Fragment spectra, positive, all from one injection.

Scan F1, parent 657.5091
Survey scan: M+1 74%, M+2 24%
MZ: 81.0707 | relInt: 104 | annotation: C6H9+ / MZ: 95.0862 | relInt: 111 | annotation: C7H11+ / MZ: 96.9645 | relInt: 245 / MZ: 232.9082 | relInt: 91 / MZ: 300.8963 | relInt: 140 / MZ: 353.2695 | relInt: 95 | annotation: C21H37O4+ / MZ: 381.2993 | relInt: 161 | annotation: C21H42NaO4+ / MZ: 385.1797 | relInt: 102 / MZ: 547.4729 | relInt: 114 | annotation: C33H64NaO4+ loss of C6H6O2 / MZ: 657.5080 | relInt: 999 | annotation: C39H70NaO6+ precursor
Annotation: Composition C39H70NaO6+; not identified further. Likely class: Glycerolipids. This scan alone may not settle the call. Confidence 0.91. Retention 12.6 min. Collision energy 27.5.

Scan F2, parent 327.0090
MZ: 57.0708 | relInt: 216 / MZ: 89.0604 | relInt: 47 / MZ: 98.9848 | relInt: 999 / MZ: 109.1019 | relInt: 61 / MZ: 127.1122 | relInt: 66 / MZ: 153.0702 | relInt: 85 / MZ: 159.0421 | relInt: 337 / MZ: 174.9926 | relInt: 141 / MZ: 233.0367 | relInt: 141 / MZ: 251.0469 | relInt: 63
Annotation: Tentative composition C9H19Cl3O4P+. The spectrum may be mixed. Retention 12.6 min. Collision energy 27.5.

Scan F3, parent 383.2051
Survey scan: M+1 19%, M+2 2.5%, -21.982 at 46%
MZ: 57.0708 | relInt: 12 | annotation: C4H9+ / MZ: 71.0863 | relInt: 10 | annotation: C5H11+ / MZ: 81.0706 | relInt: 7 / MZ: 95.0862 | relInt: 12 | annotation: C7H11+ / MZ: 207.0634 | relInt: 9 | annotation: C9H12NaO4+ loss of C9H20O3 / MZ: 267.1209 | relInt: 68 | annotation: C12H20NaO5+ loss of C6H12O2 / MZ: 271.0794 | relInt: 9 | annotation: C10H16NaO7+ loss of C8H16 / MZ: 281.1366 | relInt: 51 | annotation: C13H22NaO5+ loss of C5H10O2 / MZ: 327.1421 | relInt: 180 | annotation: C14H24NaO7+ loss of C4H8 / MZ: 383.2049 | relInt: 999 | annotation: C18H32NaO7+ precursor
Annotation: [M+Na]+ of C18H32O7, probably Tributyl citrate, CCCCOC(=O)CC(O)(CC(=O)OCCCC)C(=O)OCCCC. Likely class: Carboxylic acids and derivatives. Confidence 0.89. Retention 12.6 min. Collision energy 27.5.
Structure candidates for C18H32O7 [M+Na]+, most likely first: Tributyl citrate, CCCCOC(=O)CC(O)(CC(=O)OCCCC)C(=O)OCCCC: 0.89; tris(2-methylpropyl) 2-hydroxypropane-1,2,3-tricarboxylate, CC(C)COC(=O)CC(O)(CC(=O)OCC(C)C)C(=O)OCC(C)C: 0.06; other: 0.05

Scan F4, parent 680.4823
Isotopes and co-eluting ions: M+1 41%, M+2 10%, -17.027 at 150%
MZ: 95.0862 | relInt: 80 | annotation: C7H11+ / MZ: 96.9637 | relInt: 179 / MZ: 439.2048 | relInt: 135 | annotation: C26H32O4P+ / MZ: 495.2671 | relInt: 999 | annotation: C30H40O4P+ loss of C12H27N / MZ: 512.2464 | relInt: 115 / MZ: 551.3299 | relInt: 677 | annotation: C34H48O4P+ loss of C8H19N / MZ: 555.3245 | relInt: 95 / MZ: 607.3913 | relInt: 261 / MZ: 611.3872 | relInt: 89 / MZ: 667.4498 | relInt: 69
Annotation: Tentatively Tris(2,4-di-tert-butylphenyl)phosphate, CC(C)(C)c1ccc(OP(=O)(Oc2ccc(C(C)(C)C)cc2C(C)(C)C)Oc2ccc(C(C)(C)C)cc2C(C)(C)C)c(C(C)(C)C)c1 or a related isomer (C42H63O4P, [M+NH4]+). Likely class: Organic phosphoric acids and derivatives. Confidence 0.61. Retention 12.6 min. Collision energy 27.5.
Structure candidates for C42H63O4P [M+NH4]+, most likely first: Tris(2,4-di-tert-butylphenyl)phosphate, CC(C)(C)c1ccc(OP(=O)(Oc2ccc(C(C)(C)C)cc2C(C)(C)C)Oc2ccc(C(C)(C)C)cc2C(C)(C)C)c(C(C)(C)C)c1: 0.31; other: 0.69

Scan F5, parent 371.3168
MZ: 57.0708 | relInt: 214 | annotation: C4H9+ / MZ: 71.0863 | relInt: 335 | annotation: C5H11+ / MZ: 91.0580 | relInt: 191 / MZ: 101.0603 | relInt: 418 | annotation: C5H9O2+ / MZ: 111.0446 | relInt: 302 | annotation: C6H7O2+ / MZ: 129.0551 | relInt: 999 | annotation: C6H9O3+ / MZ: 147.0656 | relInt: 946 | annotation: C6H11O4+ / MZ: 171.1020 | relInt: 280 | annotation: C9H15O3+ / MZ: 268.2641 | relInt: 583 / MZ: 285.0099 | relInt: 137
Annotation: [M+H]+ of C22H42O4; best candidate, uncertain: Di(2-ethylhexyl) adipate, CCCCC(CC)COC(=O)CCCCC(=O)OCC(CC)CCCC. Likely class: Fatty Acyls. Confidence 0.67. The spectrum may be mixed. Retention 12.7 min. Collision energy 27.5.
Structure candidates for C22H42O4 [M+H]+, most likely first: Di(2-ethylhexyl) adipate, CCCCC(CC)COC(=O)CCCCC(=O)OCC(CC)CCCC: 0.67; Dioctyl adipate, CCCCCCCCOC(=O)CCCCC(=O)OCCCCCCCC: 0.08; other: 0.25

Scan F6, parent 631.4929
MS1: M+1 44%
MZ: 71.0500 | relInt: 124 | annotation: C4H7O+ / MZ: 95.0861 | relInt: 132 | annotation: C7H11+ / MZ: 96.9640 | relInt: 196 / MZ: 216.9229 | relInt: 110 / MZ: 353.2688 | relInt: 187 | annotation: C19H38NaO4+ / MZ: 375.2520 | relInt: 143 | annotation: C21H36NaO4+ / MZ: 383.3165 | relInt: 129 / MZ: 521.4580 | relInt: 272 / MZ: 543.4402 | relInt: 149 | annotation: C33H60NaO4+ loss of C4H8O2 / MZ: 631.4921 | relInt: 999 | annotation: C37H68NaO6+ precursor
Annotation: Ion C37H68NaO6+, likely [M+Na]+ of C37H68O6; structure open. Likely class: Glycerolipids. Confidence 0.89. Retention 12.7 min. Collision energy 27.5.

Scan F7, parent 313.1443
MZ: 57.0708 | relInt: 121 | annotation: C4H9+ / MZ: 71.0863 | relInt: 101 | annotation: C5H11+ / MZ: 81.0706 | relInt: 61 | annotation: C6H9+ / MZ: 83.0862 | relInt: 58 | annotation: C6H11+ / MZ: 85.1019 | relInt: 69 | annotation: C6H13+ / MZ: 91.0549 | relInt: 999 | annotation: C7H7+ / MZ: 95.0862 | relInt: 74 | annotation: C7H11+ / MZ: 109.1018 | relInt: 57 | annotation: C8H13+ / MZ: 149.0237 | relInt: 300 | annotation: C8H5O3+ loss of C11H16O / MZ: 209.0815 | relInt: 59 | annotation: C11H13O4+ loss of C8H8
Annotation: Likely Benzyl butyl phthalate, CCCCOC(=O)c1ccccc1C(=O)OCc1ccccc1 or a close isomer (C19H20O4, [M+H]+). Likely class: Benzene and substituted derivatives. Confidence 0.89. The spectrum may be mixed. Retention 12.7 min. Collision energy 27.5.
Structure candidates for C19H20O4 [M+H]+, most likely first: Benzyl butyl phthalate, CCCCOC(=O)c1ccccc1C(=O)OCc1ccccc1: 0.89; other: 0.11

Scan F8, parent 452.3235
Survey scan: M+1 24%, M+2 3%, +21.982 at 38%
MZ: 89.0604 | relInt: 999 | annotation: C4H9O2+ / MZ: 107.0708 | relInt: 162 | annotation: C4H11O3+ / MZ: 133.0863 | relInt: 531 | annotation: C6H13O3+ / MZ: 145.1226 | relInt: 598 | annotation: C8H17O2+ / MZ: 149.1176 | relInt: 179 / MZ: 155.0706 | relInt: 649 | annotation: C8H11O3+ / MZ: 163.1333 | relInt: 678 | annotation: C8H19O3+ / MZ: 217.1073 | relInt: 226 | annotation: C10H17O5+ / MZ: 239.1490 | relInt: 223 / MZ: 317.1966 | relInt: 177
Annotation: [M+NH4]+ of C22H42O8, probably Bis[2-(2-butoxyethoxy)ethyl] hexandioate, CCCCOCCOCCOC(=O)CCCCC(=O)OCCOCCOCCCC. Confidence 0.72. Retention 12.7 min. Collision energy 27.5.
Structure candidates for C22H42O8 [M+NH4]+, most likely first: Bis[2-(2-butoxyethoxy)ethyl] hexandioate, CCCCOCCOCCOC(=O)CCCCC(=O)OCCOCCOCCCC: 0.72; other: 0.28

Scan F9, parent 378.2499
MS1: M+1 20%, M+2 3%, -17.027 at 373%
MZ: 57.0707 | relInt: 64 | annotation: C4H9+ / MZ: 89.0603 | relInt: 104 | annotation: C4H9O2+ / MZ: 96.9621 | relInt: 111 / MZ: 96.9656 | relInt: 98 / MZ: 129.0186 | relInt: 865 | annotation: C5H5O4+ / MZ: 157.0137 | relInt: 64 | annotation: C6H5O5+ / MZ: 164.9208 | relInt: 120 / MZ: 185.0813 | relInt: 999 | annotation: C9H13O4+ loss of C9H23NO3 / MZ: 224.8758 | relInt: 59 / MZ: 245.1389 | relInt: 112 | annotation: C12H21O5+ loss of C6H15NO2
Annotation: [M+NH4]+ of C18H32O7, probably Tributyl citrate, CCCCOC(=O)CC(O)(CC(=O)OCCCC)C(=O)OCCCC. Likely class: Carboxylic acids and derivatives. Confidence 0.72. Retention 12.7 min. Collision energy 27.5.
Structure candidates for C18H32O7 [M+NH4]+, most likely first: Tributyl citrate, CCCCOC(=O)CC(O)(CC(=O)OCCCC)C(=O)OCCCC: 0.72; tris(2-methylpropyl) 2-hydroxypropane-1,2,3-tricarboxylate, CC(C)COC(=O)CC(O)(CC(=O)OCC(C)C)C(=O)OCC(C)C: 0.05; dibutyl 2-(1-butylperoxyethenyl)-2-hydroxybutanedioate, C=C(OOCCCC)C(O)(CC(=O)OCCCC)C(=O)OCCCC: 0.03; other: 0.20

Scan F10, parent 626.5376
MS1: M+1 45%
MZ: 71.0500 | relInt: 516 | annotation: C4H7O+ / MZ: 81.0706 | relInt: 396 | annotation: C6H9+ / MZ: 95.0862 | relInt: 619 | annotation: C7H11+ / MZ: 109.1017 | relInt: 485 | annotation: C8H13+ / MZ: 239.0956 | relInt: 406 / MZ: 327.2536 | relInt: 360 | annotation: C19H35O4+ / MZ: 353.2694 | relInt: 999 | annotation: C21H37O4+ / MZ: 381.3007 | relInt: 381 | annotation: C23H41O4+ / MZ: 383.3161 | relInt: 605 / MZ: 521.4578 | relInt: 607 | annotation: C33H61O4+ loss of C4H11NO2
Annotation: Ion C37H72NO6+, likely [M+NH4]+ of C37H68O6; structure open. Likely class: Glycerolipids. Confidence 0.80. Retention 12.7 min. Collision energy 27.5.

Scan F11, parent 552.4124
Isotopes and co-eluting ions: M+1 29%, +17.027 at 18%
MZ: 83.0863 | relInt: 165 | annotation: C6H11+ / MZ: 89.0604 | relInt: 558 | annotation: C4H9O2+ / MZ: 95.0862 | relInt: 173 | annotation: C7H11+ / MZ: 107.0861 | relInt: 183 | annotation: C8H11+ / MZ: 121.1017 | relInt: 211 / MZ: 133.0863 | relInt: 577 | annotation: C6H13O3+ / MZ: 135.1172 | relInt: 999 / MZ: 191.1799 | relInt: 252 | annotation: C14H23+ / MZ: 195.1232 | relInt: 152 | annotation: C8H19O5+ / MZ: 239.1497 | relInt: 193 | annotation: C10H23O6+
Annotation: Tentative composition C28H58NO9+. Confidence 0.64. Retention 12.7 min. Collision energy 27.5.

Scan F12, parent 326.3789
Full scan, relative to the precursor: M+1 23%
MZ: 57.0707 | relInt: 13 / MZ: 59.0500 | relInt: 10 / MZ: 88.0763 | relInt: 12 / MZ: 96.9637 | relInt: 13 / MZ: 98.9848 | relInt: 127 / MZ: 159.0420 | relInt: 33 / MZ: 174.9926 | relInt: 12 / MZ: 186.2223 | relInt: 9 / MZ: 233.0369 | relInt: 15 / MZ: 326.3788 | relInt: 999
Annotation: Tentative composition C22H48N+. Retention 12.7 min. Collision energy 27.5.

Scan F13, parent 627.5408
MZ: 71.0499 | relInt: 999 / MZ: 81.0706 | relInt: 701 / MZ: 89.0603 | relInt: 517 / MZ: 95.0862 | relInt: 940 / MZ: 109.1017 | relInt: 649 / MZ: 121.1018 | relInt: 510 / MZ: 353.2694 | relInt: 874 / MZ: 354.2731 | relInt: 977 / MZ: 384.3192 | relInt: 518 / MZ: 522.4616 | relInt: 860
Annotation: Tentative composition C37H72NO6+. Retention 12.7 min. Collision energy 27.5.

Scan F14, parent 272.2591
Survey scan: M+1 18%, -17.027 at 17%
MZ: 57.0708 | relInt: 37 | annotation: C4H9+ / MZ: 58.0660 | relInt: 70 | annotation: C3H8N+ / MZ: 71.0863 | relInt: 33 | annotation: C5H11+ / MZ: 85.1019 | relInt: 13 | annotation: C6H13+ loss of C10H21NO2 / MZ: 90.0556 | relInt: 15 | annotation: C3H8NO2+ loss of C13H26 / MZ: 90.9772 | relInt: 33 / MZ: 95.0861 | relInt: 10 | annotation: C7H11+ loss of C9H23NO2 / MZ: 96.9643 | relInt: 22 / MZ: 104.0712 | relInt: 177 | annotation: C4H10NO2+ loss of C12H24 / MZ: 272.2590 | relInt: 999 | annotation: C16H34NO2+ precursor
Annotation: Tentatively 2-(Dodecyldimethylammonio)acetate, CCCCCCCCCCCC[N+](C)(C)CC(=O)[O-] or a related isomer (C16H33NO2, [M+H]+). Likely class: Carboxylic acids and derivatives. Confidence 0.70. Retention 12.7 min. Collision energy 27.5.
Structure candidates for C16H33NO2 [M+H]+, most likely first: 2-(Dodecyldimethylammonio)acetate, CCCCCCCCCCCC[N+](C)(C)CC(=O)[O-]: 0.70; other: 0.30

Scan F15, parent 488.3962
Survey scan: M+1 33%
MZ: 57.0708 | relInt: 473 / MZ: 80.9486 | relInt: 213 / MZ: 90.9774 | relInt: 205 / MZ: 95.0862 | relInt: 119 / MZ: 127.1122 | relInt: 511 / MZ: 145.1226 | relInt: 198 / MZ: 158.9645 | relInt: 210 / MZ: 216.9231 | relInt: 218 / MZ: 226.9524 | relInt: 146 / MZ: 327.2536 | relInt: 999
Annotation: Composition C27H54NO6+; not identified further. Retention 12.8 min. Collision energy 27.5.

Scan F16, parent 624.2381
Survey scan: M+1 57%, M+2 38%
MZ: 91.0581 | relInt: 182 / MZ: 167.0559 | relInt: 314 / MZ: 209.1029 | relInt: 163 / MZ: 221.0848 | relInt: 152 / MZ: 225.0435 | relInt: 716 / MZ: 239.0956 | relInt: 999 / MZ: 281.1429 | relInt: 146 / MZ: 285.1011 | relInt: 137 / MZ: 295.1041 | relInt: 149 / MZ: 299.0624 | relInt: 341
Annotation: Reads as siloxane background ion. Confidence 0.95. Retention 12.8 min. Collision energy 27.5.

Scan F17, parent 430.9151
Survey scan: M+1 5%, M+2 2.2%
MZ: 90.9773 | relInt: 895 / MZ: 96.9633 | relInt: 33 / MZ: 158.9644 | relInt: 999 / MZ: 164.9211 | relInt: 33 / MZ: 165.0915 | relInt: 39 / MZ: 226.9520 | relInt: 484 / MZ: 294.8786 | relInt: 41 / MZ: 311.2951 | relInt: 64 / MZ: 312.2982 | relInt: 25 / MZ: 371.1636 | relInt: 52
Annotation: Likely salt cluster ion: C6H6O12Na7+. Confidence 0.84. Retention 12.8 min. Collision energy 27.5.

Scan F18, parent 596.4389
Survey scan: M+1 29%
MZ: 83.0863 | relInt: 160 | annotation: C6H11+ / MZ: 89.0604 | relInt: 569 | annotation: C4H9O2+ / MZ: 107.0862 | relInt: 180 | annotation: C8H11+ / MZ: 121.1017 | relInt: 246 / MZ: 133.0863 | relInt: 525 | annotation: C6H13O3+ / MZ: 135.1172 | relInt: 999 / MZ: 177.1125 | relInt: 160 | annotation: C8H17O4+ / MZ: 191.1798 | relInt: 240 | annotation: C14H23+ / MZ: 195.1234 | relInt: 132 | annotation: C8H19O5+ / MZ: 239.1494 | relInt: 138 | annotation: C10H23O6+
Annotation: Tentative composition C30H62NO10+. Confidence 0.52. Retention 12.8 min. Collision energy 27.5.

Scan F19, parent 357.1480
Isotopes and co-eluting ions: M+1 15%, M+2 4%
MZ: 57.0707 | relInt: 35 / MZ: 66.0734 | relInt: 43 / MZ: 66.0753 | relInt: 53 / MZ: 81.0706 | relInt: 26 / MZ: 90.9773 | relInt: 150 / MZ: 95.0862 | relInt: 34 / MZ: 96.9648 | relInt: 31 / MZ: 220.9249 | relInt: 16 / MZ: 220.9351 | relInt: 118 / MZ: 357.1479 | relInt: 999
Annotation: By mass alone: 95.0862 C7H11+, 81.0706 C6H9+, 57.0707 C4H9+. Formula: undetermined. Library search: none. Retention 12.8 min. Collision energy 27.5.

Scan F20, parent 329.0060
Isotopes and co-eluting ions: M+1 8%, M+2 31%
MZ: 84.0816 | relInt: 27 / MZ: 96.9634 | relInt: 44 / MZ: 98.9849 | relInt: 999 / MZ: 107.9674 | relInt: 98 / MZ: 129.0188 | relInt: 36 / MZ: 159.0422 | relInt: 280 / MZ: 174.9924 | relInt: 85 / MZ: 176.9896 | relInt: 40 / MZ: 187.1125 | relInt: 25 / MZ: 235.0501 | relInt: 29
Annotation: Tentative composition C9H19Cl3O4P+. The selected precursor is its M+2 isotope peak. Retention 12.8 min. Collision energy 27.5.

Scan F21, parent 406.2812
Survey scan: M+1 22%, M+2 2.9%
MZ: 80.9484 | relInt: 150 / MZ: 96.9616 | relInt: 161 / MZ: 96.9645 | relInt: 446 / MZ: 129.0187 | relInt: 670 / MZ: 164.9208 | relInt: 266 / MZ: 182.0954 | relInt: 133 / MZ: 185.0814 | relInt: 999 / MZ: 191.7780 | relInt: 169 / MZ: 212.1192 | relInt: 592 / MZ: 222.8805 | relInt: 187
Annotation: Ion C20H40NO7+, likely [M+NH4]+ of C20H36O7; structure open. Retention 12.8 min. Collision energy 27.5.

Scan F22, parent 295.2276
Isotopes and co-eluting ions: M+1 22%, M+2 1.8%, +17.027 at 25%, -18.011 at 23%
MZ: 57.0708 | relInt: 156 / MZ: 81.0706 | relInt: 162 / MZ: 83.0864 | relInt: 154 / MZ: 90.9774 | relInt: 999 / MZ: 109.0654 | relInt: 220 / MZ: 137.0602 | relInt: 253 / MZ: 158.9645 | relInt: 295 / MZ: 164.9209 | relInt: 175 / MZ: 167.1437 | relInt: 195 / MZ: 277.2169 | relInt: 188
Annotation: Ion C18H31O3+, likely [M+H]+ of C18H30O3; structure open. Some main peaks are unassigned, so the spectrum may be mixed. Retention 12.8 min. Collision energy 27.5.

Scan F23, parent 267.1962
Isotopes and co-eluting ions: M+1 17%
MZ: 95.0862 | relInt: 160 | annotation: C7H11+ loss of C9H16O3 / MZ: 98.9848 | relInt: 999 / MZ: 133.1016 | relInt: 157 | annotation: C10H13+ loss of C6H14O3 / MZ: 147.1172 | relInt: 213 | annotation: C11H15+ loss of C5H12O3 / MZ: 159.0421 | relInt: 311 / MZ: 189.1642 | relInt: 207 | annotation: C14H21+ loss of C2H6O3 / MZ: 203.1798 | relInt: 186 | annotation: C15H23+ loss of CH2O2 + H2O / MZ: 231.1748 | relInt: 176 | annotation: C16H23O+ loss of 2 H2O / MZ: 249.1855 | relInt: 426 | annotation: C16H25O2+ loss of H2O / MZ: 267.1962 | relInt: 185 | annotation: C16H27O3+ precursor
Annotation: Composition C16H27O3+; not identified further. Confidence 0.96. Retention 12.8 min. Collision energy 27.5.

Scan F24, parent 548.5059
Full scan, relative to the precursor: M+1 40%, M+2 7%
MZ: 57.0708 | relInt: 82 | annotation: C4H9+ / MZ: 71.0864 | relInt: 67 | annotation: C5H11+ / MZ: 85.1019 | relInt: 56 | annotation: C6H13+ / MZ: 107.0498 | relInt: 972 | annotation: C7H7O+ / MZ: 149.0602 | relInt: 999 | annotation: C9H9O2+ / MZ: 163.1122 | relInt: 112 | annotation: C11H15O+ / MZ: 167.0707 | relInt: 205 | annotation: C9H11O3+ / MZ: 205.1230 | relInt: 34 / MZ: 219.1749 | relInt: 32 / MZ: 227.1283 | relInt: 92
Annotation: Likely Irganox 1076, CCCCCCCCCCCCCCCCCCOC(=O)CCc1cc(C(C)(C)C)c(O)c(C(C)(C)C)c1 or a close isomer (C35H62O3, [M+NH4]+). Likely class: Fatty Acyls. Confidence 0.83. Retention 12.9 min. Collision energy 27.5.
Structure candidates for C35H62O3 [M+NH4]+, most likely first: Irganox 1076, CCCCCCCCCCCCCCCCCCOC(=O)CCc1cc(C(C)(C)C)c(O)c(C(C)(C)C)c1: 0.83; other: 0.17

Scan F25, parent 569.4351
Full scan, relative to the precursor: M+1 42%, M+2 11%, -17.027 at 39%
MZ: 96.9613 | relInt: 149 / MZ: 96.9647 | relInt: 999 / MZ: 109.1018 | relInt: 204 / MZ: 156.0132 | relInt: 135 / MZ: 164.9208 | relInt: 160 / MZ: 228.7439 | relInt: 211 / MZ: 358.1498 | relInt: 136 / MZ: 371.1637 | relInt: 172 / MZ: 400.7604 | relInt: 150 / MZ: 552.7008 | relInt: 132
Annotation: Composition C35H62KO3+; not identified further. This ion alone may not settle the call. Some main peaks are unassigned, so the spectrum may be mixed. Retention 12.9 min. Collision energy 27.5.

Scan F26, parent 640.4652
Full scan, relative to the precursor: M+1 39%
MZ: 83.0862 | relInt: 184 | annotation: C6H11+ / MZ: 89.0604 | relInt: 571 | annotation: C4H9O2+ / MZ: 95.0862 | relInt: 171 | annotation: C7H11+ / MZ: 107.0861 | relInt: 184 | annotation: C8H11+ / MZ: 109.1018 | relInt: 155 | annotation: C8H13+ / MZ: 121.1017 | relInt: 265 / MZ: 133.0864 | relInt: 558 | annotation: C6H13O3+ / MZ: 135.1172 | relInt: 999 / MZ: 177.1125 | relInt: 133 | annotation: C8H17O4+ / MZ: 191.1799 | relInt: 192 | annotation: C14H23+
Annotation: Tentative composition C32H66NO11+. This spectrum alone may not be enough to confirm it. Confidence 0.79. Retention 12.9 min. Collision energy 27.5.

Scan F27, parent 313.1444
MZ: 57.0708 | relInt: 121 | annotation: C4H9+ / MZ: 71.0864 | relInt: 80 | annotation: C5H11+ / MZ: 81.0706 | relInt: 53 | annotation: C6H9+ / MZ: 83.0863 | relInt: 54 | annotation: C6H11+ / MZ: 85.1019 | relInt: 52 | annotation: C6H13+ / MZ: 91.0549 | relInt: 999 | annotation: C7H7+ / MZ: 95.0862 | relInt: 95 | annotation: C7H11+ / MZ: 109.1019 | relInt: 57 | annotation: C8H13+ / MZ: 149.0237 | relInt: 286 | annotation: C8H5O3+ loss of C11H16O / MZ: 209.0816 | relInt: 61 | annotation: C11H13O4+ loss of C8H8
Annotation: Likely Benzyl butyl phthalate, CCCCOC(=O)c1ccccc1C(=O)OCc1ccccc1 or a close isomer (C19H20O4, [M+H]+). Likely class: Benzene and substituted derivatives. Confidence 0.89. The spectrum may be mixed. Retention 12.9 min. Collision energy 27.5.
Structure candidates for C19H20O4 [M+H]+, most likely first: Benzyl butyl phthalate, CCCCOC(=O)c1ccccc1C(=O)OCc1ccccc1: 0.89; other: 0.11

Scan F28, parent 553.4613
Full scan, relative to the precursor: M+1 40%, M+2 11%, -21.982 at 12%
MZ: 83.0863 | relInt: 18 | annotation: C6H11+ / MZ: 89.0604 | relInt: 57 / MZ: 96.9634 | relInt: 40 / MZ: 121.1017 | relInt: 24 / MZ: 133.0864 | relInt: 65 / MZ: 135.1173 | relInt: 62 / MZ: 136.1206 | relInt: 32 / MZ: 164.9209 | relInt: 22 / MZ: 313.1814 | relInt: 32 / MZ: 553.4607 | relInt: 999 | annotation: C35H62NaO3+ precursor
Annotation: Ion C35H62NaO3+, likely [M+Na]+ of C35H62O3; structure open. Confidence 0.71. Retention 12.9 min. Collision energy 27.5.
Structure candidates for C35H62O3 [M+Na]+, most likely first: Irganox 1076, CCCCCCCCCCCCCCCCCCOC(=O)CCc1cc(C(C)(C)C)c(O)c(C(C)(C)C)c1: 0.22; other: 0.78

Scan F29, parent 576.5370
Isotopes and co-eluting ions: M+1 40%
MZ: 57.0708 | relInt: 526 | annotation: C4H9+ / MZ: 67.0550 | relInt: 583 | annotation: C5H7+ / MZ: 69.0707 | relInt: 553 | annotation: C5H9+ / MZ: 81.0707 | relInt: 999 | annotation: C6H9+ / MZ: 89.0604 | relInt: 542 / MZ: 95.0861 | relInt: 715 | annotation: C7H11+ / MZ: 96.9628 | relInt: 495 / MZ: 97.1019 | relInt: 454 | annotation: C7H13+ / MZ: 109.1016 | relInt: 535 | annotation: C8H13+ / MZ: 372.1666 | relInt: 568
Annotation: Tentative composition C37H70NO3+. Confidence 0.86. Retention 12.9 min. Collision energy 27.5.

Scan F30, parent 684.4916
MZ: 89.0604 | relInt: 579 | annotation: C4H9O2+ / MZ: 91.0581 | relInt: 269 / MZ: 107.0861 | relInt: 197 | annotation: C8H11+ / MZ: 121.1017 | relInt: 166 / MZ: 133.0863 | relInt: 601 | annotation: C6H13O3+ / MZ: 135.1172 | relInt: 999 / MZ: 191.1798 | relInt: 190 | annotation: C14H23+ / MZ: 239.0956 | relInt: 230 | annotation: C15H13NO2+• / MZ: 355.0708 | relInt: 169 / MZ: 359.0292 | relInt: 503
Annotation: Tentative composition C34H70NO12+. This spectrum alone may not be enough to confirm it. Confidence 0.71. The spectrum may be mixed. Retention 12.9 min. Collision energy 27.5.

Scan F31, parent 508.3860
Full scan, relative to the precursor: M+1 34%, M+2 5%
MZ: 66.0885 | relInt: 176 / MZ: 83.0863 | relInt: 214 | annotation: C6H11+ / MZ: 89.0604 | relInt: 507 | annotation: C4H9O2+ / MZ: 95.0862 | relInt: 179 | annotation: C7H11+ / MZ: 107.0862 | relInt: 185 | annotation: C8H11+ / MZ: 121.1016 | relInt: 201 / MZ: 133.0863 | relInt: 564 | annotation: C6H13O3+ / MZ: 135.1172 | relInt: 999 / MZ: 191.1799 | relInt: 273 | annotation: C14H23+ / MZ: 239.1494 | relInt: 172 | annotation: C10H23O6+
Annotation: Ion C26H54NO8+, likely [M+NH4]+ of C26H50O8; structure open. Confidence 0.77. Retention 12.9 min. Collision energy 27.5.

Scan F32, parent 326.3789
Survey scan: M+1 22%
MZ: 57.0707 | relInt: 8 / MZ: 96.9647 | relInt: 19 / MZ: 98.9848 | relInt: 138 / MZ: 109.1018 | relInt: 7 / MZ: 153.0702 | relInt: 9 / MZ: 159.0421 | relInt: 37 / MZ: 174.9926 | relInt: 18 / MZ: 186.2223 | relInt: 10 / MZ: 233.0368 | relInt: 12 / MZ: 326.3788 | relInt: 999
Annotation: Tentative composition C22H48N+. Retention 12.9 min. Collision energy 27.5.

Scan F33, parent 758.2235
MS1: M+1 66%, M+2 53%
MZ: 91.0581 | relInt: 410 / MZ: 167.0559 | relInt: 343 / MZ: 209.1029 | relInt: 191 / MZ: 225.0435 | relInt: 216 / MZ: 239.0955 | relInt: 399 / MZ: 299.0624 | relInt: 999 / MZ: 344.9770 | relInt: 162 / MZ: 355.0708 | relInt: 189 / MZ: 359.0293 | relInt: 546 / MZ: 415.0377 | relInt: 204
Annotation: Reads as siloxane background ion. Confidence 0.95. Retention 12.9 min. Collision energy 27.5.

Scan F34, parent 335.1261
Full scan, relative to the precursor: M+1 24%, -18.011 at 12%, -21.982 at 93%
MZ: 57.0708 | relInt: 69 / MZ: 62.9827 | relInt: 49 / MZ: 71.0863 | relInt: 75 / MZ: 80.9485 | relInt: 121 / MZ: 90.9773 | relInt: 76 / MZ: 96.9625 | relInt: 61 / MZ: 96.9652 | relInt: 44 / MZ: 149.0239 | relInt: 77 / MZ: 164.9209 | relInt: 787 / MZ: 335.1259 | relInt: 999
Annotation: Composition C19H20NaO4+; not identified further. This ion alone may not settle the call. Retention 12.9 min. Collision energy 27.5.

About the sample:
Source: Homo sapiens
Mass spectrometer: Thermo Q Exactive Orbitrap
Clinical group: healthy
Material: adipose tissue
Extract: hexane phase (neutral lipids)
Sample: sample source: Abdominal WAT; chromatography: Reversed phase; Thermo Accucore C18 (150 x 2.1mm,2.6um); extraction phase: HEX
Title: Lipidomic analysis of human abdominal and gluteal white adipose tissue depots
